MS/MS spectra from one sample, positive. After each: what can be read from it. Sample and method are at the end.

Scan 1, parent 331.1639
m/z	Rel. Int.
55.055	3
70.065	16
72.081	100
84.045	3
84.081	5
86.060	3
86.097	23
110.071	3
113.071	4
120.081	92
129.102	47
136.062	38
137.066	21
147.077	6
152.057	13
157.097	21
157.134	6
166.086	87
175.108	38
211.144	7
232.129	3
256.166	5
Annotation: Best ion formula, uncertain: C18H23N2O4+. This scan alone may not settle the call. (p = 0.68). Observed at 98 s.
Peaks:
- 70.065 C4H8N+
- 72.081 C4H10N+
- 84.081 C5H10N+
- 86.097 C5H12N+
- 113.071 C5H9N2O+
- 120.081 C8H10N+
- 129.102 C6H13N2O+
- 147.077 C5H11N2O3+
- 157.097 C7H13N2O2+
- 157.134 C8H17N2O+
- 166.086 C9H12NO2+
- 175.108 C7H15N2O3+
- 211.144 C11H19N2O2+

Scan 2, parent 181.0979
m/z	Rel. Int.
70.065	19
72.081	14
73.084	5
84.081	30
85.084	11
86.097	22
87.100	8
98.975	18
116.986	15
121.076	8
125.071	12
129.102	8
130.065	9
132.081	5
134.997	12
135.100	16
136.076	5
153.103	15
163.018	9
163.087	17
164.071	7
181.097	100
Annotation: Best ion formula, uncertain: C9H13N2O2+. (p = 0.70). Observed at 100 s.
Peaks:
- 70.065 C4H8N+
- 72.081 C4H10N+
- 84.081 C5H10N+
- 121.076 C7H9N2+
- 125.071 C6H9N2O+
- 136.076 C8H10NO+
- 153.103 C8H13N2O+
- 163.087 C9H11N2O+
- 164.071 C9H10NO2+
- 181.097 precursor

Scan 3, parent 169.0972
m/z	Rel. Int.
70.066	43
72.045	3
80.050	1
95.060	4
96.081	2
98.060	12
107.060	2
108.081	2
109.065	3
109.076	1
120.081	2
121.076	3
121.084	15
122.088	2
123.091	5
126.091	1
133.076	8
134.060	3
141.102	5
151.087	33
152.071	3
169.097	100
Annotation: Tentatively Cyclo(-Ala-Pro), CC1N=C(O)C2CCCN2C1=O (C8H12N2O2, [M+H]+). (p = 0.53). Observed at 103 s.
Chance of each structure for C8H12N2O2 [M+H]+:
- 0.53 Cyclo(-Ala-Pro), CC1N=C(O)C2CCCN2C1=O
- 0.03 N-ethenyl-N-[2-[ethenyl(formyl)amino]ethyl]formamide, C=CN(C=O)CCN(C=C)C=O
- 0.03 3-[2-[[(Z)-3-oxoprop-1-enyl]amino]ethylamino]prop-2-enal, O=CC=CNCCNC=CC=O
- 0.41 none of these
Peaks:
- 70.066 C4H8N+
- 72.045 C3H6NO+
- 95.060 C5H7N2+
- 98.060 C5H8NO+
- 107.060 C6H7N2+
- 108.081 C7H10N+
- 109.065 C7H9O+
- 121.076 C7H9N2+
- 123.091 C7H11N2+
- 133.076 C8H9N2+
- 134.060 C8H8NO+
- 141.102 C7H13N2O+
- 151.087 C8H11N2O+
- 152.071 C8H10NO2+
- 169.097 precursor

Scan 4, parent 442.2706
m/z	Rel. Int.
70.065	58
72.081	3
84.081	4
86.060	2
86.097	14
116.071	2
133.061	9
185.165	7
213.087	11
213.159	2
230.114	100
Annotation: Best ion formula, uncertain: C25H36N3O4+. This spectrum alone may not be enough to confirm it. (p = 0.76). Observed at 103 s.
Chance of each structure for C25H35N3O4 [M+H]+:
- 0.10 O=C(CCc1ccccc1O)NCCCCNCCCNC(=O)CCc1ccccc1O (in silico)
- 0.90 none of these
Peaks:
- 70.065 C4H8N+
- 84.081 C5H10N+
- 86.097 C5H12N+
- 133.061 C4H9N2O3+
- 185.165 C10H21N2O+
- 213.087 C9H13N2O4+
- 230.114 C9H16N3O4+

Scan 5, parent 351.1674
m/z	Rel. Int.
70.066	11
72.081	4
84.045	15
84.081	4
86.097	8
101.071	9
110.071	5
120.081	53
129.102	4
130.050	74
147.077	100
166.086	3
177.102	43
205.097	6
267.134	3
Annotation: Likely Gly-Phe-Gln, NCC(=O)NC(Cc1ccccc1)C(=O)NC(CCC(N)=O)C(=O)O or a close isomer (C16H22N4O5, [M+H]+). Likely class: Carboxylic acids and derivatives. (p = 0.76). Observed at 104 s.
Chance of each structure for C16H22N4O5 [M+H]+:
- 0.76 Gly-Phe-Gln, NCC(=O)NC(Cc1ccccc1)C(=O)NC(CCC(N)=O)C(=O)O
- 0.24 none of these
Peaks:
- 70.066 C4H8N+
- 72.081 C4H10N+
- 84.045 C4H6NO+
- 84.081 C5H10N+
- 86.097 C5H12N+
- 101.071 C4H9N2O+
- 110.071 C5H8N3+
- 120.081 C8H10N+
- 129.102 C6H13N2O+
- 130.050 C5H8NO3+
- 147.077 C5H11N2O3+
- 177.102 C10H13N2O+
- 205.097 C11H13N2O2+

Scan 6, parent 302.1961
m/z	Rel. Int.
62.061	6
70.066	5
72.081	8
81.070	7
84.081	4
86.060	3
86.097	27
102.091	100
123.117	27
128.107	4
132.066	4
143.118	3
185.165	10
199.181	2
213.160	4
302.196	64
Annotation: C15H28NO5+; most likely C15H27NO5 as [M+H]+. No structure assigned. (p = 0.71). Observed at 104 s.
Chance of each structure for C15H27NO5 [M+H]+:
- 0.18 CC1(C)CC(OC(=O)CCC(=O)O)CC(C)(C)N1CCO
- 0.05 CCON1C(C)(C)CC(OC(=O)CCC(=O)O)CC1(C)C
- 0.77 none of these
Peaks:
- 62.061 C2H8NO+
- 70.066 C4H8N+
- 72.081 C4H10N+
- 81.070 C6H9+
- 86.097 C5H12N+
- 102.091 C5H12NO+
- 123.117 C9H15+
- 128.107 C7H14NO+
- 302.196 precursor

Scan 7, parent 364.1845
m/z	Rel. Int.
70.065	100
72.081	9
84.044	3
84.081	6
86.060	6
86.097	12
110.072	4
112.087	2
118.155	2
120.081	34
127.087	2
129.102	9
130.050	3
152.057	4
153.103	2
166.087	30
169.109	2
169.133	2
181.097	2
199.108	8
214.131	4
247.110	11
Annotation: Fragments with one fitting formula: 129.102 C6H13N2O+, 120.081 C8H10N+, 86.097 C5H12N+, 86.060 C4H8NO+, 84.081 C5H10N+, 72.081 C4H10N+, 70.065 C4H8N+. Commonly read as 120.081 (phenylalanine immonium), 70.065 (proline immonium), though other structures fit. No confident formula. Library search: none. Observed at 105 s.

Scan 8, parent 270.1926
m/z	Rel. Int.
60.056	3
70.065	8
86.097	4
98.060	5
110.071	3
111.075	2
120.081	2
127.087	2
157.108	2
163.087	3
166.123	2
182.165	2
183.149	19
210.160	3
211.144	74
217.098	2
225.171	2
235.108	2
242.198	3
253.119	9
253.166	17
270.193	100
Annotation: [M+H]+ of C12H23N5O2; a weak lead is cyclo(L-Leu-Arg), CC(C)CC1NC(=O)C(CCCNC(=N)N)NC1=O or something close to it. Likely class: Carboxylic acids and derivatives. (p = 0.50). Observed at 106 s.
Chance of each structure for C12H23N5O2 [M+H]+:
- 0.36 cyclo(L-Leu-Arg), CC(C)CC1NC(=O)C(CCCNC(=N)N)NC1=O
- 0.08 CCC(C)C1NC(=O)C(CCCNC(=N)N)NC1=O (in silico)
- 0.56 none of these
Peaks:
- 70.065 C4H8N+
- 86.097 C5H12N+
- 98.060 C5H8NO+
- 110.071 C5H8N3+
- 163.087 C9H11N2O+
- 183.149 C10H19N2O+
- 210.160 C11H20N3O+
- 211.144 C11H19N2O2+
- 253.166 C12H21N4O2+
- 270.193 precursor

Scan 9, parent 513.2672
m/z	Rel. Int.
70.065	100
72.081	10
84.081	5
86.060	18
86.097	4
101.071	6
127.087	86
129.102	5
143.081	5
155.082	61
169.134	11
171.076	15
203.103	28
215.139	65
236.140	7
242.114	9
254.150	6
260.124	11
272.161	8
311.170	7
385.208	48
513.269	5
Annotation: C22H37N6O8+; most likely C22H36N6O8 as [M+H]+. No structure assigned. (p = 0.79). Observed at 108 s.
Chance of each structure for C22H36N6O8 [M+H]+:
- 0.15 CC(C)C(NC(=O)C1CCCN1C(=O)CN)C(=O)NCC(=O)N1CCCC1C(=O)NC(CO)C(=O)O
- 0.09 CC(NC(=O)C1CC(O)CN1C(=O)CNC(=O)C(NC(=O)C1CCCN1C(=O)CN)C(C)C)C(=O)O (in silico)
- 0.76 none of these
Peaks:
- 70.065 C4H8N+
- 72.081 C4H10N+
- 84.081 C5H10N+
- 86.060 C4H8NO+
- 86.097 C5H12N+
- 101.071 C4H9N2O+
- 127.087 C6H11N2O+
- 129.102 C6H13N2O+
- 143.081 C6H11N2O2+
- 155.082 C7H11N2O2+
- 169.134 C9H17N2O+
- 171.076 C7H11N2O3+
- 203.103 C8H15N2O4+
- 215.139 C10H19N2O3+
- 236.140 C12H18N3O2+
- 242.114 C10H16N3O4+
- 254.150 C12H20N3O3+
- 260.124 C10H18N3O5+
- 272.161 C12H22N3O4+
- 311.170 C13H27O8+
- 385.208 C17H29N4O6+
- 513.269 precursor

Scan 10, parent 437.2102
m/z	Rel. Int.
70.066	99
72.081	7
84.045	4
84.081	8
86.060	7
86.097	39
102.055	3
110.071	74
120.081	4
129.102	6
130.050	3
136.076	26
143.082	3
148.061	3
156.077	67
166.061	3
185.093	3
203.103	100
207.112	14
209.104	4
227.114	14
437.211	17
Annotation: Fragments with one fitting formula: 156.077 C6H10N3O2+, 136.076 C8H10NO+, 129.102 C6H13N2O+, 110.071 C5H8N3+, 86.097 C5H12N+, 86.060 C4H8NO+, 84.081 C5H10N+, 72.081 C4H10N+, 70.066 C4H8N+. Commonly read as 136.076 (tyrosine immonium), 110.071 (histidine immonium), 86.097 (leucine or isoleucine immonium), though other structures fit. No confident formula. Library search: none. Observed at 108 s.

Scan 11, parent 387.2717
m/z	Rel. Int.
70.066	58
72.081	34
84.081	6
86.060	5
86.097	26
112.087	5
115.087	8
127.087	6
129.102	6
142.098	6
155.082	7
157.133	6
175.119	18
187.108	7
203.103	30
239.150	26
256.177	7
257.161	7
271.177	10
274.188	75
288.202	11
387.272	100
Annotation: C17H35N6O4+; most likely C17H34N6O4 as [M+H]+. No structure assigned. Likely class: Polypeptides. (p = 1.00). Observed at 110 s.
Chance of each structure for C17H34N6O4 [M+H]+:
- 0.11 Val-Arg-Ile, CCC(C)C(NC(=O)C(CCCN=C(N)N)NC(=O)C(N)C(C)C)C(=O)O
- 0.06 Val-Arg-Leu, CC(C)CC(NC(=O)C(CCCN=C(N)N)NC(=O)C(N)C(C)C)C(=O)O
- 0.83 none of these
Peaks:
- 70.066 C4H8N+
- 72.081 C4H10N+
- 84.081 C5H10N+
- 86.060 C4H8NO+
- 86.097 C5H12N+
- 112.087 C5H10N3+
- 115.087 C5H11N2O+
- 127.087 C6H11N2O+
- 129.102 C6H13N2O+
- 142.098 C6H12N3O+
- 155.082 C7H11N2O2+
- 157.133 C8H17N2O+
- 175.119 C6H15N4O2+
- 187.108 C8H15N2O3+
- 203.103 C8H15N2O4+
- 239.150 C11H19N4O2+
- 256.177 C11H22N5O2+
- 257.161 C11H21N4O3+
- 271.177 C12H23N4O3+
- 274.188 C11H24N5O3+
- 288.202 C12H26N5O3+
- 387.272 precursor

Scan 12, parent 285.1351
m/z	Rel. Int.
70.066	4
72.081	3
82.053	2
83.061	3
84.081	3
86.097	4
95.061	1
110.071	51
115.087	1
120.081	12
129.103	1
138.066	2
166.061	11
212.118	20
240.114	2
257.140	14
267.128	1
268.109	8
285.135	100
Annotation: Likely CYCLO(-HIS-PHE), O=C1NC(Cc2cnc[nH]2)C(=O)NC1Cc1ccccc1 or a close isomer (C15H16N4O2, [M+H]+). Likely class: Carboxylic acids and derivatives. (p = 0.71). Observed at 114 s.
Chance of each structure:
- 0.71 CYCLO(-HIS-PHE), O=C1NC(Cc2cnc[nH]2)C(=O)NC1Cc1ccccc1 as [M+H]+
- 0.09 Phe-his, NC(Cc1ccccc1)C(=O)NC(Cc1cnc[nH]1)C(=O)O as [M+H-H2O]+
- 0.20 none of these
Peaks:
- 70.066 C4H8N+
- 72.081 C4H10N+
- 83.061 C4H7N2+
- 84.081 C5H10N+
- 86.097 C5H12N+
- 110.071 C5H8N3+
- 120.081 C8H10N+
- 166.061 C7H8N3O2+
- 212.118 C13H14N3+
- 240.114 C14H14N3O+
- 257.140 C14H17N4O+
- 268.109 C15H14N3O2+
- 285.135 precursor

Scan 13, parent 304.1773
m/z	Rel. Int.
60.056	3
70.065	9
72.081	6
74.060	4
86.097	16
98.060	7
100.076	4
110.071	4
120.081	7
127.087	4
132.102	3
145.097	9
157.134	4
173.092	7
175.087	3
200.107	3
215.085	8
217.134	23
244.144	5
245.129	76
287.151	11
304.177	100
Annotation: Likely N=C(N)NCCCC1NC(=O)C(Cc2ccccc2)NC1=O or a close isomer (C15H21N5O2, [M+H]+). Likely class: Carboxylic acids and derivatives. (p = 0.73). Observed at 115 s.
Chance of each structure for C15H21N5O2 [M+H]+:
- 0.73 N=C(N)NCCCC1NC(=O)C(Cc2ccccc2)NC1=O
- 0.27 none of these
Peaks:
- 70.065 C4H8N+
- 72.081 C4H10N+
- 74.060 C3H8NO+
- 86.097 C5H12N+
- 98.060 C5H8NO+
- 100.076 C5H10NO+
- 110.071 C5H8N3+
- 120.081 C8H10N+
- 127.087 C6H11N2O+
- 145.097 C6H13N2O2+
- 157.134 C8H17N2O+
- 217.134 C13H17N2O+
- 244.144 C14H18N3O+
- 245.129 C14H17N2O2+
- 287.151 C15H19N4O2+
- 304.177 precursor

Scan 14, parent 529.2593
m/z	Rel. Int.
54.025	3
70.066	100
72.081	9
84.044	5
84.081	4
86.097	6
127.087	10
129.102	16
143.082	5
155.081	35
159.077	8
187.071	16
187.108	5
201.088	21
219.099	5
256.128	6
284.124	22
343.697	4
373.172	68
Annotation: C22H37N6O9+; most likely C22H36N6O9 as [M+H]+. No structure assigned. (p = 0.87). Observed at 119 s.
Peaks:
- 70.066 C4H8N+
- 72.081 C4H10N+
- 84.044 C4H6NO+
- 86.097 C5H12N+
- 127.087 C6H11N2O+
- 129.102 C6H13N2O+
- 143.082 C6H11N2O2+
- 155.081 C7H11N2O2+
- 159.077 C6H11N2O3+
- 187.071 C7H11N2O4+
- 187.108 C8H15N2O3+
- 284.124 C12H18N3O5+
- 373.172 C15H25N4O7+

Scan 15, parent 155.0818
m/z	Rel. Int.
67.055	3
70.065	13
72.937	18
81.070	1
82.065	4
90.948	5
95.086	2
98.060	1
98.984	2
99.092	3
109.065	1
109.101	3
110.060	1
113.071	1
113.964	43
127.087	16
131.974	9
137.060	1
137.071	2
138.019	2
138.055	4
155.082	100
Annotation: Composition C7H11N2O2+; not identified further. Observed at 128 s.

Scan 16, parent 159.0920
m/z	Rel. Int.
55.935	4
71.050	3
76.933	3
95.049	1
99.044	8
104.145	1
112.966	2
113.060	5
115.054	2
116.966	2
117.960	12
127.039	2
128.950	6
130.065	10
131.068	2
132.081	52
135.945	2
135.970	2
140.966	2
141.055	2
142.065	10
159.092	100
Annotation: Composition C10H11N2+; not identified further. This scan alone may not settle the call. (p = 0.98). Observed at 129 s.
Peaks:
- 130.065 C9H8N+
- 132.081 C9H10N+
- 142.065 C10H8N+
- 159.092 precursor

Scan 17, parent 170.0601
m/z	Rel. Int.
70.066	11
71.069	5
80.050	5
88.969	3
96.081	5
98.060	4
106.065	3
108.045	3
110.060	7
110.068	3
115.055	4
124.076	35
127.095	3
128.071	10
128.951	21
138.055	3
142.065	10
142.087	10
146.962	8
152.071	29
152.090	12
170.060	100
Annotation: Tentatively Indoleacrylic acid, O=C(O)C=Cc1c[nH]c2ccccc12 (C11H9NO2, [M+H-H2O]+). Observed at 131 s.

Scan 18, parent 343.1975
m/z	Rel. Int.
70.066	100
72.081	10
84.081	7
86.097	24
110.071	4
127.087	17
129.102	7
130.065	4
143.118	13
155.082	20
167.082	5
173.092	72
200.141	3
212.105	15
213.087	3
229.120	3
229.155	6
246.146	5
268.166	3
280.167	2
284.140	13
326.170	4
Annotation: C15H27N4O5+; most likely C15H26N4O5 as [M+H]+. No structure assigned. Likely class: Carboxylic acids and derivatives. This scan alone may not settle the call. (p = 0.88). Observed at 134 s.
Chance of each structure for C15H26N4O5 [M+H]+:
- 0.24 Asn-Ile-Pro, CCC(C)C(NC(=O)C(N)CC(N)=O)C(=O)N1CCCC1C(=O)O
- 0.76 none of these
Peaks:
- 70.066 C4H8N+
- 72.081 C4H10N+
- 84.081 C5H10N+
- 86.097 C5H12N+
- 127.087 C6H11N2O+
- 129.102 C6H13N2O+
- 143.118 C7H15N2O+
- 155.082 C7H11N2O2+
- 167.082 C8H11N2O2+
- 173.092 C7H13N2O3+
- 229.155 C11H21N2O3+
- 246.146 C10H20N3O4+
- 326.170 C15H24N3O5+

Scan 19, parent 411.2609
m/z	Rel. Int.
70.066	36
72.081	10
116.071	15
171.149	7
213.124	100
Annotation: Likely CC(C)C(N)C(=O)NC(C(=O)N1CCCC1C(=O)N1CCCC1C(=O)O)C(C)C or a close isomer (C20H34N4O5, [M+H]+). Likely class: Polypeptides. (p = 0.76). Observed at 138 s.
Chance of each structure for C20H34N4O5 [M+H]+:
- 0.76 CC(C)C(N)C(=O)NC(C(=O)N1CCCC1C(=O)N1CCCC1C(=O)O)C(C)C
- 0.24 none of these
Peaks:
- 70.066 C4H8N+
- 72.081 C4H10N+
- 116.071 C5H10NO2+
- 171.149 C9H19N2O+
- 213.124 C10H17N2O3+

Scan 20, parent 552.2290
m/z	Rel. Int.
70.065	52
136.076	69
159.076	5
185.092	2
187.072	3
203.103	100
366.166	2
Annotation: [M+H]+ of C24H33N5O10; a weak lead is CC(NC(=O)C(N)CC(=O)O)C(=O)NC(Cc1ccc(O)cc1)C(=O)N1CCCC1C(=O)NC(CO)C(=O)O or something close to it. Likely class: Polypeptides. (p = 0.52). Observed at 140 s.
Chance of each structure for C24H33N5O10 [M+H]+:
- 0.24 CC(NC(=O)C(N)CC(=O)O)C(=O)NC(Cc1ccc(O)cc1)C(=O)N1CCCC1C(=O)NC(CO)C(=O)O
- 0.03 NCC(=O)NC(CCC(=O)O)C(=O)NC(Cc1ccc(O)cc1)C(=O)N1CCCC1C(=O)NC(CO)C(=O)O (in silico)
- 0.73 none of these
Peaks:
- 70.065 C4H8N+
- 136.076 C8H10NO+
- 159.076 C6H11N2O3+
- 203.103 C8H15N2O4+

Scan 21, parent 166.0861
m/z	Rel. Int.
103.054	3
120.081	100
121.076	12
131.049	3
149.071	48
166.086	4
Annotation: [M+H]+ of C9H11NO2, probably Phenylalanine, NC(Cc1ccccc1)C(=O)O. Likely class: Carboxylic acids and derivatives. (p = 0.86). Observed at 143 s.
Chance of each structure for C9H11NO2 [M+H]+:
- 0.86 Phenylalanine, NC(Cc1ccccc1)C(=O)O
- 0.14 none of these
Peaks:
- 120.081 C8H10N+ phenylalanine immonium
- 166.086 precursor

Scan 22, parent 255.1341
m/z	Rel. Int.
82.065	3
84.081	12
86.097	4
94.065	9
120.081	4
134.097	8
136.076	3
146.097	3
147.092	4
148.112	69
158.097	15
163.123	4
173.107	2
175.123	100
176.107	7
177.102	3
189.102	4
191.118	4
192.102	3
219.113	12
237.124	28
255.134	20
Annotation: Tentatively pyrraline, NC(CCCCn1c(C=O)ccc1CO)C(=O)O (C12H18N2O4, [M+H]+). Likely class: Carboxylic acids and derivatives. (p = 0.69). Observed at 144 s.
Chance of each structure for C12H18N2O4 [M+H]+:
- 0.69 pyrraline, NC(CCCCn1c(C=O)ccc1CO)C(=O)O
- 0.04 NC(CCCCc1cc(CO)[nH]c1C=O)C(=O)O
- 0.27 none of these
Peaks:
- 84.081 C5H10N+
- 94.065 C6H8N+
- 134.097 C9H12N+
- 148.112 C10H14N+
- 158.097 C11H12N+
- 175.123 C11H15N2+
- 176.107 C11H14NO+
- 191.118 C11H15N2O+
- 219.113 C12H15N2O2+
- 237.124 C12H17N2O3+
- 255.134 precursor

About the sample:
Source given for the study: 818|Bacteroides thetaiotaomicron
MS platform: Q Exactive
Study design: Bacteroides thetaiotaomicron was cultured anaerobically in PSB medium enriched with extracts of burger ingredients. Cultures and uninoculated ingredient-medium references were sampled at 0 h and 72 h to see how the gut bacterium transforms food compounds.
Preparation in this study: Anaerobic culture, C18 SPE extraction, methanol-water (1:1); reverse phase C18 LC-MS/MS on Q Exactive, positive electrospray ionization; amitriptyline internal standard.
Extract: C18 SPE, methanol-water (1:1)
Method: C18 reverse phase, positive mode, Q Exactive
Time: 0 h
Medium: PSB
Treatment: Fries extract
Data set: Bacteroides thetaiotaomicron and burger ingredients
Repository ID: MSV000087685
